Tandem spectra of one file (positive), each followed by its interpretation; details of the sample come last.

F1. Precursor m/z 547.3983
151.151 7.2
193.014 54.9 (C9H5O5+)
298.346 15.5
305.138 100.0 (C17H21O5+)
306.143 12.7
307.142 8.5
308.202 12.2
323.144 11.5
493.995 17.5
545.390 24.9
Best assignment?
C33H55O6+; most likely C33H54O6 as [M+H]+. No structure assigned. Likely class: Benzene and substituted derivatives. A better scan would help confirm this. Estimated probability 0.82. Elutes at 645 s.
Chance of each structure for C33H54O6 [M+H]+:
- Tris(2-ethylhexyl)trimellitate, CCCCC(CC)COC(=O)c1ccc(C(=O)OCC(CC)CCCC)c(C(=O)OCC(CC)CCCC)c1 0.22
- trioctyl benzene-1,2,4-tricarboxylate, CCCCCCCCOC(=O)c1ccc(C(=O)OCCCCCCCC)c(C(=O)OCCCCCCCC)c1 0.16
- tris(6-methylheptyl) benzene-1,2,4-tricarboxylate, CC(C)CCCCCOC(=O)c1ccc(C(=O)OCCCCCC(C)C)c(C(=O)OCCCCCC(C)C)c1 0.04
- trioctan-2-yl benzene-1,2,4-tricarboxylate, CCCCCCC(C)OC(=O)c1ccc(C(=O)OC(C)CCCCCC)c(C(=O)OC(C)CCCCCC)c1 0.03
- something else 0.55

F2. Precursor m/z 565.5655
237.111 5.2
282.280 100.0 (C18H36NO+)
283.284 14.1
299.302 18.2
309.327 13.9 (C20H41N2+)
310.311 56.1 (C20H40NO+)
311.317 15.2
327.332 11.2
563.375 10.5
565.567 6.6 (precursor)
Annotation?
[M+H]+ of C36H72N2O2; a weak lead is N-[2-(hexadecanoylamino)ethyl]octadecanamide, CCCCCCCCCCCCCCCCCC(=O)NCCNC(=O)CCCCCCCCCCCCCCC or something close to it. Likely class: Fatty Acyls. Estimated probability 0.52. Elutes at 645 s.
Chance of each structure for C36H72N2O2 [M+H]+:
- N-[2-(hexadecanoylamino)ethyl]octadecanamide, CCCCCCCCCCCCCCCCCC(=O)NCCNC(=O)CCCCCCCCCCCCCCC 0.42
- something else 0.58

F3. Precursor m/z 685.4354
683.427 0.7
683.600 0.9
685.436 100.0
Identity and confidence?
The ion is C42H63NaO4P+. Another ion of the same compound would help confirm this. Elutes at 672 s.

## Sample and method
MS platform: maXis
Preparation in this study: C18 reversed-phase UHPLC, Bruker maXis Impact QTOF, positive polarity LC-MS/MS; SEED and FoodOmics gradients.
Sample: material: glyphosate; dose: 0.5 mg/mL; run type: standard
Dataset: glyphosate commercial standard
MassIVE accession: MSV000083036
